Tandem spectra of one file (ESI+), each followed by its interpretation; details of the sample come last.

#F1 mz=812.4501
186.0861 28 C7H12N3O3+
211.1425 26 C11H19N2O2+
217.1174 43
243.1333 20
285.1560 31
312.1923 84
318.1660 28
359.1932 51
528.3005 100
529.3086 26
Assignment: C36H62N9O12+; most likely C36H61N9O12 as [M+H]+. No structure assigned. tR 3.3 min.

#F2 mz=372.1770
84.0423 100
86.0948 74 C5H12N+
102.0527 50
110.0687 51
129.0995 56
130.0485 67 C5H8NO3+
148.0581 43
175.1183 29
197.1272 81 C10H17N2O2+
215.1374 38 C10H19N2O3+
Assignment: Best ion formula, uncertain: C16H26N3O7+. A better scan would help confirm this. tR 2.4 min.

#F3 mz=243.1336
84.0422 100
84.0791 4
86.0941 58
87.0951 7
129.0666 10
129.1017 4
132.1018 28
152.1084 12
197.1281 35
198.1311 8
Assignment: The ion is C11H19N2O4+. A better scan would help confirm this. tR 2.7 min.

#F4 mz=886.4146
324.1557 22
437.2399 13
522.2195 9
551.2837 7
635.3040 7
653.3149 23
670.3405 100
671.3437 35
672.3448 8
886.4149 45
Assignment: C37H60N9O16+; most likely C37H59N9O16 as [M+H]+. No structure assigned. A better scan would help confirm this. tR 3.0 min.

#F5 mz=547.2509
195.0761 13 C9H11N2O3+
213.0869 15
226.0807 12 C9H12N3O4+
229.1540 100 C11H21N2O3+
241.0815 29
243.1072 13
244.0930 14
258.1062 11 C10H16N3O5+
369.1393 22 C15H21N4O7+
483.1814 12 C24H27N4O7+
Assignment: C25H35N6O8+; most likely C25H34N6O8 as [M+H]+. No structure assigned. Likely class: Polypeptides. A better scan would help confirm this. tR 3.1 min.
Ranked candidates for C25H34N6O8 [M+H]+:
- CC(C)C(NC(=O)C(CCC(N)=O)NC(=O)C(CC(=O)O)NC(=O)C(N)Cc1c[nH]c2ccccc12)C(=O)O (in silico) 0.19
- other 0.81

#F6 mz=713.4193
215.1396 59 C10H19N2O3+
226.1167 40 C10H16N3O3+
237.1218 32 C12H17N2O3+
265.1187 33
284.1248 62
385.2432 33
397.2083 33
486.2586 37
502.2511 100 C21H36N5O9+
713.4210 33 C32H57N8O10+ precursor
Assignment: C32H57N8O10+; most likely C32H56N8O10 as [M+H]+. No structure assigned. Likely class: Carboxylic acids and derivatives. A better scan would help confirm this. tR 2.8 min.

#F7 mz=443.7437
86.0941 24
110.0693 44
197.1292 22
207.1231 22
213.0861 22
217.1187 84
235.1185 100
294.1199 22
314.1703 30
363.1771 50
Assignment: No confident formula. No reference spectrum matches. tR 2.7 min.

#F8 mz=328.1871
84.0424 25
86.0947 43 C5H12N+
110.0684 18
118.0846 25 C5H12NO2+
138.0888 17
155.1171 24 C8H15N2O+
183.1109 100 C9H15N2O2+
184.1142 23
185.1635 74 C10H21N2O+
217.1562 38
Assignment: Best ion formula, uncertain: C15H26N3O5+. tR 2.8 min.

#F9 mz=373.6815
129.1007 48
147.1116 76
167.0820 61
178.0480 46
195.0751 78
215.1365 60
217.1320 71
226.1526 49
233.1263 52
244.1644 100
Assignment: No confident formula. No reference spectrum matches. tR 3.2 min.

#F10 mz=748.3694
217.1327 22 C13H17N2O+
226.1545 12 C11H20N3O2+
233.0950 10
244.1651 100 C11H22N3O3+
245.1282 12 C14H17N2O2+
245.1683 12
261.0898 23
358.1428 11
488.2860 40
748.3683 86 C35H54N7O9S+ precursor
Assignment: [M+H]+ of C35H53N7O9S; probably CSCCC(NC(=O)C(N)CCC(=O)O)C(=O)N1CCCC1C(=O)NC(Cc1ccccc1)C(=O)N1CCCC1C(=O)NC(CCCCN)C(=O)O or a near isomer. Likely class: Polypeptides. tR 3.4 min.
Ranked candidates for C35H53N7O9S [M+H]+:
- CSCCC(NC(=O)C(N)CCC(=O)O)C(=O)N1CCCC1C(=O)NC(Cc1ccccc1)C(=O)N1CCCC1C(=O)NC(CCCCN)C(=O)O 0.76
- other 0.24

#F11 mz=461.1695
84.0426 14
102.0534 25
104.0506 8
130.0485 10 C5H8NO3+
147.0757 7 C5H11N2O3+
155.0810 7 C7H11N2O2+
167.0810 100 C8H11N2O2+
168.0827 12
201.0864 26 C8H13N2O4+
215.0846 9
Assignment: Best ion formula, uncertain: C18H29N4O8S+. tR 2.3 min.

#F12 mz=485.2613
84.0424 6
86.0949 11 C5H12N+
132.1004 64 C6H14NO2+
141.0628 5
187.1064 4 C8H15N2O3+
197.1276 100 C10H17N2O2+
198.1304 9
225.1241 9 C11H17N2O3+
243.1332 77 C11H19N2O4+
244.1330 17 C15H18NO2+
Assignment: The ion is C22H37N4O8+. A better scan would help confirm this. tR 2.7 min.

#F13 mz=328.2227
110.0675 11
120.0792 13 C8H10N+
129.1013 24 C6H13N2O+
169.1346 26
183.1497 12 C10H19N2O+
185.1646 8 C10H21N2O+
229.1535 100 C11H21N2O3+
230.1569 20
244.1633 13 C11H22N3O3+
249.1005 8
Assignment: C16H30N3O4+; most likely C16H29N3O4 as [M+H]+. No structure assigned. tR 2.7 min.
Ranked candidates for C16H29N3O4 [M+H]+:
- Diprotin B, CC(C)CC(NC(=O)C1CCCN1C(=O)C(N)C(C)C)C(=O)O 0.29
- CCC(C)C(NC(=O)C1CCCN1C(=O)C(N)C(C)C)C(=O)O 0.21
- CC(C)C(N)C(=O)N1CCCC1C(=O)NC(C(=O)O)C(C)(C)C 0.03
- other 0.47

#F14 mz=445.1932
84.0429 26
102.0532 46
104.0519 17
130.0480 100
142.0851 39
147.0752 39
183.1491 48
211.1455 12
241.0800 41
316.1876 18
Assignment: By mass alone: 102.0532 C4H8NO2+. No confident formula. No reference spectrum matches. tR 2.4 min.

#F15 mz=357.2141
84.0424 24
84.0783 26
115.0844 43
129.0997 100
130.0493 32 C5H8NO3+
148.0603 30 C5H10NO4+
198.1239 34
201.1229 25 C9H17N2O3+
210.1594 26 C11H20N3O+
226.1181 88 C10H16N3O3+
Assignment: Best ion formula, uncertain: C16H29N4O5+. tR 2.8 min.

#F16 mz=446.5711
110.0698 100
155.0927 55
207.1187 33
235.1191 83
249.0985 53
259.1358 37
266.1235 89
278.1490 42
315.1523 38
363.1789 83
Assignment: No confident formula. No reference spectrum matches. tR 2.9 min.

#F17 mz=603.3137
136.0746 7 C8H10NO+
147.0753 14 C5H11N2O3+
169.1323 11 C9H17N2O+
197.1278 20 C10H17N2O2+
233.1273 7 C13H17N2O2+
244.1286 100 C10H18N3O4+
245.1321 13
261.1229 7 C14H17N2O3+
407.1914 10
603.3115 26 C29H43N6O8+ precursor
Assignment: [M+H]+ of C29H42N6O8; probably CC(C)C(N)C(=O)N1CCCC1C(=O)NC(Cc1ccc(O)cc1)C(=O)N1CCCC1C(=O)NC(CCC(N)=O)C(=O)O or a near isomer. Likely class: Polypeptides. tR 2.7 min.
Ranked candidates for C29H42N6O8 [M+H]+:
- CC(C)C(N)C(=O)N1CCCC1C(=O)NC(Cc1ccc(O)cc1)C(=O)N1CCCC1C(=O)NC(CCC(N)=O)C(=O)O 0.80
- other 0.20

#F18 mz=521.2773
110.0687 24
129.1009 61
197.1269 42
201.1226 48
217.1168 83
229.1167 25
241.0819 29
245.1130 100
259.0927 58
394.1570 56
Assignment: No confident formula. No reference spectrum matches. tR 2.9 min.

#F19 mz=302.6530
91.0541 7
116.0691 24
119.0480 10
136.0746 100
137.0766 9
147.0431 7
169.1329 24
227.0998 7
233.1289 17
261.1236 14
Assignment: By mass alone: 91.0541 C7H7+. No confident formula. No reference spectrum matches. tR 3.2 min.

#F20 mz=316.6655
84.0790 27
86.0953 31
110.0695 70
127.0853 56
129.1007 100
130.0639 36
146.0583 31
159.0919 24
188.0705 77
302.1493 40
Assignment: By mass alone: 86.0953 C5H12N+, 84.0790 C5H10N+. Often a marker: 86.0953 (leucine or isoleucine immonium), 84.0790 (lysine or pipecolate immonium); isomers are possible. No confident formula. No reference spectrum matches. tR 3.3 min.

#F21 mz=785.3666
227.1021 11
324.1553 25
358.1694 9
437.2369 14
472.2406 10
552.2671 13
569.2924 100
570.2955 30
653.3143 13 C29H45N6O11+
785.3647 21 C33H53N8O14+ precursor
Assignment: Best ion formula, uncertain: C33H53N8O14+. tR 2.8 min.

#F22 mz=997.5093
229.1545 11 C11H21N2O3+
314.1706 16
472.2394 13
474.2089 36
524.3074 9
642.3465 9
684.3450 61
685.3478 21
748.3659 9
997.5077 100 C46H69N12O13+ precursor
Assignment: C46H69N12O13+; most likely C46H68N12O13 as [M+H]+. No structure assigned. tR 3.3 min.
Ranked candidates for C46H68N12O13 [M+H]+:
- CC(C)CC(NC(=O)C1CCCN1C(=O)C(CCC(N)=O)NC(=O)C(Cc1cnc[nH]1)NC(=O)C1CCCN1C(=O)C1CCC(=O)N1)C(=O)N1CCCC1C(=O)N1CCCC1C(=O)NC(C(=O)O)C(C)O (in silico) 0.08
- CCC(C)C(NC(=O)C1CCCN1C(=O)C(CCC(N)=O)NC(=O)C(Cc1cnc[nH]1)NC(=O)C1CCCN1C(=O)C1CCC(=O)N1)C(=O)N1CCCC1C(=O)N1CCCC1C(=O)NC(C(=O)O)C(C)O (in silico) 0.03
- other 0.89

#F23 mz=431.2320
86.0947 5 C5H12N+
150.0562 4
157.1317 13 C8H17N2O+
173.1280 4
229.1555 4
247.1112 100 C10H19N2O3S+
248.1135 10
249.1092 5 C14H17O4+
Assignment: Tentatively CCC(C)C(NC(=O)C(C)N)C(=O)N1CCCC1C(=O)NC(CCSC)C(=O)O or a related isomer (C19H34N4O5S, [M+H]+). Likely class: Polypeptides. tR 3.3 min.
Ranked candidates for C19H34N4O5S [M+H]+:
- CCC(C)C(NC(=O)C(C)N)C(=O)N1CCCC1C(=O)NC(CCSC)C(=O)O 0.35
- CSCCC(NC(=O)C1CCCN1C(=O)C(CC(C)C)NC(=O)C(C)N)C(=O)O 0.18
- other 0.47

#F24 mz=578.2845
185.0919 28 C8H13N2O3+
203.1022 15 C8H15N2O4+
229.1540 100 C11H21N2O3+
259.0742 14
268.1289 14
312.1909 22
332.1278 21 C13H22N3O5S+
350.1382 17 C13H24N3O6S+
376.1905 32
514.2877 20
Assignment: C24H44N5O9S+; most likely C24H43N5O9S as [M+H]+. No structure assigned. tR 2.3 min.

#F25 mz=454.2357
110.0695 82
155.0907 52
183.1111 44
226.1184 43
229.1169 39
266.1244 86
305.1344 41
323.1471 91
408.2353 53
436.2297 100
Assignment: No confident formula. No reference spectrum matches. tR 3.1 min.

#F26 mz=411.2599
110.0707 12 C5H8N3+
153.1011 100 C8H13N2O+
169.1321 45 C9H17N2O+
181.0949 34 C9H13N2O2+
197.1289 35 C10H17N2O2+
203.1191 15
212.1408 14 C15H18N+
215.1380 74 C10H19N2O3+
298.1759 39 C14H24N3O4+
392.1695 13
Assignment: C20H35N4O5+; most likely C20H34N4O5 as [M+H]+. No structure assigned. tR 3.2 min.

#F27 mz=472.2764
147.0743 32
155.0800 62 C7H11N2O2+
169.1328 100 C9H17N2O+
183.1486 72 C10H19N2O+
197.1273 36 C10H17N2O2+
211.1434 35 C11H19N2O2+
226.1538 27 C11H20N3O2+
254.1484 23 C12H20N3O3+
302.1708 26 C13H24N3O5+
357.2130 25 C16H29N4O5+
Assignment: C21H38N5O7+; most likely C21H37N5O7 as [M+H]+. No structure assigned. Likely class: Polypeptides. tR 2.7 min.

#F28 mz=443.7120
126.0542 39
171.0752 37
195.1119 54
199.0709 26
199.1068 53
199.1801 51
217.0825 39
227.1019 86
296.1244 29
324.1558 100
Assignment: No confident formula. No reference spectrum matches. tR 3.0 min.

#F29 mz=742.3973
197.1282 13 C10H17N2O2+
284.1235 38
369.2129 13
383.1924 49
397.2069 30
468.2817 19
496.2751 46
595.3459 17
643.3309 16 C28H47N6O11+
742.3965 100 C33H56N7O12+ precursor
Assignment: Tentatively CCC(C)C(NC(=O)C(CCC(=O)O)NC(=O)CNC(=O)C1CCCN1C(=O)C(N)C(C)C)C(=O)NC(C(=O)NC(CCC(=O)O)C(=O)O)C(C)C or a related isomer (C33H55N7O12, [M+H]+). tR 3.3 min.
Ranked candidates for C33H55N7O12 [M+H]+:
- CCC(C)C(NC(=O)C(CCC(=O)O)NC(=O)CNC(=O)C1CCCN1C(=O)C(N)C(C)C)C(=O)NC(C(=O)NC(CCC(=O)O)C(=O)O)C(C)C 0.62
- CC(C)CC(NC(=O)C(CCC(=O)O)NC(=O)CNC(=O)C1CCCN1C(=O)C(N)C(C)C)C(=O)NC(C(=O)NC(CCC(=O)O)C(=O)O)C(C)C (in silico) 0.03
- other 0.35

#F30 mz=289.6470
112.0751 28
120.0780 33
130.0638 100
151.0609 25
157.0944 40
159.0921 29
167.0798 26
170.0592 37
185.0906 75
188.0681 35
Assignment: No confident formula. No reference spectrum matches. tR 2.3 min.

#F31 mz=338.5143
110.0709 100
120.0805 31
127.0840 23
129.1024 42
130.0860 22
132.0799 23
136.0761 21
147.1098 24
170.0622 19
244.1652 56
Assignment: By mass alone: 136.0761 C8H10NO+, 132.0799 C9H10N+, 129.1024 C6H13N2O+, 120.0805 C8H10N+. Often a marker: 136.0761 (tyrosine immonium), 120.0805 (phenylalanine immonium); isomers are possible. No confident formula. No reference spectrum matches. tR 2.7 min.

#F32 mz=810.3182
171.0753 47 C7H11N2O3+
219.0800 100
229.1172 28
231.0969 36
247.0737 93
300.1184 36
376.1170 73
528.1770 29
546.1849 37
675.2253 29
Assignment: Best ion formula, uncertain: C31H52N7O16S+. tR 2.8 min.
Ranked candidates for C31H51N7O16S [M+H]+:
- CSCCC(NC(=O)C(N)CC(=O)O)C(=O)NC(CCC(=O)O)C(=O)NC(CO)C(=O)NC(C(=O)NC(CCC(=O)O)C(=O)NC(C(=O)O)C(C)C)C(C)O (in silico) 0.12
- other 0.88

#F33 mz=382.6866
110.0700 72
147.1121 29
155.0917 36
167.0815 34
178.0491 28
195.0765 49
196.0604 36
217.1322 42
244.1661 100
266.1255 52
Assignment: No confident formula. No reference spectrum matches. tR 2.5 min.

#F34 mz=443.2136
86.0942 29
110.0696 26 C5H8N3+
167.0790 50
195.0767 52 C9H11N2O3+
203.1359 28
212.1016 50 C9H14N3O3+
213.0867 55 C9H13N2O4+
217.1202 34 C14H17O2+
235.1182 100
241.0809 55 C10H13N2O5+
Assignment: Best ion formula, uncertain: C19H31N4O8+. tR 2.7 min.

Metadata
Organism or sample type: Staphylococcus aureus
Acquired on: impact
Sample: strain: D592; time: 1.50 h; medium: CA-MHB; method: positive polarity, MS2
Project: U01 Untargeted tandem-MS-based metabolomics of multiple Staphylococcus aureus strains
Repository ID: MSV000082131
